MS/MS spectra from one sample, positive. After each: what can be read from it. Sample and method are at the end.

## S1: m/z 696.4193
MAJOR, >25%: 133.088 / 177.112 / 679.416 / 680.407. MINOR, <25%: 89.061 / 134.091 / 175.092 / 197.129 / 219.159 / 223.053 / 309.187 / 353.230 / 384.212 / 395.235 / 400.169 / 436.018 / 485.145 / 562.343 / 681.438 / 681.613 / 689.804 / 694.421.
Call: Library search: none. No confident formula. Low-mass fragments fit 89.061 C4H9O2+. Retention time: 3.1 min.

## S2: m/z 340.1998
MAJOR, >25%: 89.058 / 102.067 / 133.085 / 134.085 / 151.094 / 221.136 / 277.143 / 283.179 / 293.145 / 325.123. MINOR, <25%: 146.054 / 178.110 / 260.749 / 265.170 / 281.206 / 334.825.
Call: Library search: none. No confident formula. Precursor loses C2H5NO2 to 265.170. Low-mass fragments fit 89.058 C4H9O2+. Often a marker: 89.058 (polyethylene glycol unit); isomers are possible. Retention time: 3.1 min.

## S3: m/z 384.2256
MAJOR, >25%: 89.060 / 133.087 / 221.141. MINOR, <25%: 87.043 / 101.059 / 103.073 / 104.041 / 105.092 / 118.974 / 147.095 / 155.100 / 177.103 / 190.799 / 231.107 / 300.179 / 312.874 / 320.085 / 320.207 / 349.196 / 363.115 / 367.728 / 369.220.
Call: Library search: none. No confident formula. Precursor loses CH2O2 + H2O to 320.207. Low-mass fragments fit 105.092 C5H13O2+, 89.060 C4H9O2+, 87.043 C4H7O2+. Often a marker: 89.060 (polyethylene glycol unit); isomers are possible. Retention time: 3.2 min.

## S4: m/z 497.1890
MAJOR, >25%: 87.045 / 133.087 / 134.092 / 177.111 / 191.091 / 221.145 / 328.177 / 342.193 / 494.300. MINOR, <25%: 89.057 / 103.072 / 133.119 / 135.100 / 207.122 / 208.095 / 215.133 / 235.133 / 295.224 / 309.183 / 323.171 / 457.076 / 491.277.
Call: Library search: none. No confident formula. Low-mass fragments fit 135.100 C6H15O3+, 87.045 C4H7O2+. Retention time: 3.4 min.

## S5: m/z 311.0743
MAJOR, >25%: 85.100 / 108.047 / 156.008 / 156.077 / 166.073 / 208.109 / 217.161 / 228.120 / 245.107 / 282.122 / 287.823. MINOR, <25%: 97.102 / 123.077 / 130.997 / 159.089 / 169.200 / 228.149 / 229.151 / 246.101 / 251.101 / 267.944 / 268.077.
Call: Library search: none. No confident formula. Low-mass fragments fit 97.102 C7H13+, 85.100 C6H13+. Retention time: 3.5 min.

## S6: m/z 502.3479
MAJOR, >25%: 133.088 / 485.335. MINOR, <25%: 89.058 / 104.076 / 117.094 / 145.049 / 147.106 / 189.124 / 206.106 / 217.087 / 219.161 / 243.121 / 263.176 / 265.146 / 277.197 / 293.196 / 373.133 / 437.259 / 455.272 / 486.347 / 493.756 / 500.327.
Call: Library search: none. No confident formula. Low-mass fragments fit 89.058 C4H9O2+. Often a marker: 89.058 (polyethylene glycol unit); isomers are possible. Retention time: 3.7 min.

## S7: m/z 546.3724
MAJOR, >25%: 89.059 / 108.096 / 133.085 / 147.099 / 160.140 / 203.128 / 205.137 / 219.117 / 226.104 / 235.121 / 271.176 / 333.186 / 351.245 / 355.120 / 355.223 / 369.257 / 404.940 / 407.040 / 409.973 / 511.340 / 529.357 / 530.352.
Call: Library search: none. No confident formula. Precursor loses H2O + NH3 to 511.340. Low-mass fragments fit 89.059 C4H9O2+. Often a marker: 89.059 (polyethylene glycol unit); isomers are possible. Retention time: 3.7 min.

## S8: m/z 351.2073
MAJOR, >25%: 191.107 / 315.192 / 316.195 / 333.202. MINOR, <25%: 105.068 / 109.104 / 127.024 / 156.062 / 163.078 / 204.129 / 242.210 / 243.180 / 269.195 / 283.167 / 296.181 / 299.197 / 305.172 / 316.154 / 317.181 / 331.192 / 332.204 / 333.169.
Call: Best ion formula, uncertain: C22H27N2O2+. Retention time: 3.7 min.

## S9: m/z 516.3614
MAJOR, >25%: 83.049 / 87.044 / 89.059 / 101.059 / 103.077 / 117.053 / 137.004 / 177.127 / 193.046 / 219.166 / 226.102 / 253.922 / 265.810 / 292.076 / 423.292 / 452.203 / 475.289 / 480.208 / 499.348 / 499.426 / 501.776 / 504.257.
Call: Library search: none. No confident formula. Low-mass fragments fit 117.053 C5H9O3+, 89.059 C4H9O2+, 87.044 C4H7O2+. Often a marker: 89.059 (polyethylene glycol unit); isomers are possible. Retention time: 3.9 min.

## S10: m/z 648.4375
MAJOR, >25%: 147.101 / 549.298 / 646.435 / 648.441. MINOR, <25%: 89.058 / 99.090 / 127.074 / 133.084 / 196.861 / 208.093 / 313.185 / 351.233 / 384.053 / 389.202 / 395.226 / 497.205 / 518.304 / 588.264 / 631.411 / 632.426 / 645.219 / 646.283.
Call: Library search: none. No confident formula. Precursor loses NH3 to 631.411. Low-mass fragments fit 99.090 C5H11N2+, 89.058 C4H9O2+. Often a marker: 89.058 (polyethylene glycol unit); isomers are possible. Retention time: 4.0 min.

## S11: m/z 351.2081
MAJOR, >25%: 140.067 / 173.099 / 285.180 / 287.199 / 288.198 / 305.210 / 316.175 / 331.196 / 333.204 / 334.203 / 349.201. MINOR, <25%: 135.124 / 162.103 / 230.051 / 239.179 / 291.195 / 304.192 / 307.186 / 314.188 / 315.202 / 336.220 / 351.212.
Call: Best ion formula, uncertain: C20H29O5+. The selected precursor is its M+2 isotope peak. Retention time: 4.1 min.

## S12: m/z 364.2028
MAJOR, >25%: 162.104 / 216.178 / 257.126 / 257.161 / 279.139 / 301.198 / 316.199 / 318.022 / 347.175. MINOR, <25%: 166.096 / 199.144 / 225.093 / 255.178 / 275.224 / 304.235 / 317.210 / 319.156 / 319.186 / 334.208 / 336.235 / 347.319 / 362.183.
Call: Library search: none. No confident formula. Precursor loses NH3 to 347.175, CH4S to 316.199. Retention time: 4.2 min.

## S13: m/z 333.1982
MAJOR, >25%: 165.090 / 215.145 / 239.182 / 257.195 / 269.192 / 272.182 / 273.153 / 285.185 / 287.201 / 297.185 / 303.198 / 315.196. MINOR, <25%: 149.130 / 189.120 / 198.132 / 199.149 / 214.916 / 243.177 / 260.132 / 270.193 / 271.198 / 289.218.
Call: Best ion formula, uncertain: C20H27O4+. The selected precursor is its M+2 isotope peak. Retention time: 4.4 min.

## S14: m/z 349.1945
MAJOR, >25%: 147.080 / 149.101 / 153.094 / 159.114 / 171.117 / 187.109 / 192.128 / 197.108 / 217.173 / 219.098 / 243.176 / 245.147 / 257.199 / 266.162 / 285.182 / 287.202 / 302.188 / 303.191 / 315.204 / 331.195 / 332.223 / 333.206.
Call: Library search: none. No confident formula. Precursor loses H2S to 315.204, CH2O2 to 303.191. Retention time: 4.5 min.

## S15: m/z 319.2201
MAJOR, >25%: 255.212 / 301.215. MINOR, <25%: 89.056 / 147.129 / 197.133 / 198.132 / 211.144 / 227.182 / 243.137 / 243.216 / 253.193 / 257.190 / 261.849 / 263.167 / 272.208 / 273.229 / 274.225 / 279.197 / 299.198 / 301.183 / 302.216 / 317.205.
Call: Best ion formula, uncertain: C20H29O3+. The selected precursor is its M+2 isotope peak. Retention time: 4.5 min.

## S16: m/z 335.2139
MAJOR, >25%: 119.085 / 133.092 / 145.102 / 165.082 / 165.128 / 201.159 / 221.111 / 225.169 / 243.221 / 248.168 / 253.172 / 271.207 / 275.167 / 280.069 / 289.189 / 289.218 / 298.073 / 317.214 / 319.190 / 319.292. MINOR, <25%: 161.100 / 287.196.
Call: Best ion formula, uncertain: C20H29O4+. The selected precursor is its M+2 isotope peak. Retention time: 4.5 min.

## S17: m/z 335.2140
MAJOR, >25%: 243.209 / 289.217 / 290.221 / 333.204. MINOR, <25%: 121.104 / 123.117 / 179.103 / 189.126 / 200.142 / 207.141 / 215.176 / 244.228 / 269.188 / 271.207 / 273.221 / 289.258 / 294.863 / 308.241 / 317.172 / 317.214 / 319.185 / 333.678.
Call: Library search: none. No confident formula. Low-mass fragments fit 123.117 C9H15+. Retention time: 4.5 min.

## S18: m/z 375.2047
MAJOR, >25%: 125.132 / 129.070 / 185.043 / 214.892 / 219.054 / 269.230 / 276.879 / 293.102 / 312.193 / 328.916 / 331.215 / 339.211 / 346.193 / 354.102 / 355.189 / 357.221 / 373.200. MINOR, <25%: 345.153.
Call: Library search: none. No confident formula. Precursor loses CO2 to 331.215. Low-mass fragments fit 125.132 C9H17+. Retention time: 4.6 min.

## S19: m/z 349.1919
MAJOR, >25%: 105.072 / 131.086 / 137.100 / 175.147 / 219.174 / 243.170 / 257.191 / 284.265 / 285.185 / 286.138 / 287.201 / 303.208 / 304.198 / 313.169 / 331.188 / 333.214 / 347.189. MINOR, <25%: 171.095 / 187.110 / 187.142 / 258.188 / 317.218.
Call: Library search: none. No confident formula. Precursor loses 2 H2O to 313.169, C6H10O5 to 187.142. Retention time: 4.6 min.

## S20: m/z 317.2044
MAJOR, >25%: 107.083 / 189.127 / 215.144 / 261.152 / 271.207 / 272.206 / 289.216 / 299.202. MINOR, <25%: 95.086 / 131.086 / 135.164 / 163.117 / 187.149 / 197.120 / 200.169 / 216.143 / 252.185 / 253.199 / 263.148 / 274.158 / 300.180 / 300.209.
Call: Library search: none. No confident formula. Precursor loses NH3 to 300.180. Retention time: 4.6 min.

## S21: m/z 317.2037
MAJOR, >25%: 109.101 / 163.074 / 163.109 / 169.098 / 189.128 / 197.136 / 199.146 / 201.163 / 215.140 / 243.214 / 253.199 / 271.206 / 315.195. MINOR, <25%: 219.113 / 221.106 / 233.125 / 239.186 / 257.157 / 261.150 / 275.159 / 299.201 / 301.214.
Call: Best ion formula, uncertain: C15H29N2O5+. The call may need more than this one scan. Retention time: 4.6 min.

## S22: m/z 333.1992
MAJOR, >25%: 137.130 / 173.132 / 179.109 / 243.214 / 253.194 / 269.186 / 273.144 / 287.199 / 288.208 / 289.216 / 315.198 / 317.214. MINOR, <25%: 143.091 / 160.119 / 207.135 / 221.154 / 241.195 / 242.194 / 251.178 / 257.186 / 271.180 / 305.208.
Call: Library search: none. No confident formula. Retention time: 4.6 min.

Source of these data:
Organism: Homo sapiens
Instrument: maXis
Study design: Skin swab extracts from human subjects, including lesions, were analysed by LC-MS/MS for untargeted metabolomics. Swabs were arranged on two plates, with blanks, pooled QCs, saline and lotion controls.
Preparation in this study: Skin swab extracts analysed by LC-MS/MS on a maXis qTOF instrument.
Sample: material: skin swab extract
Title: skin swabs
Accession: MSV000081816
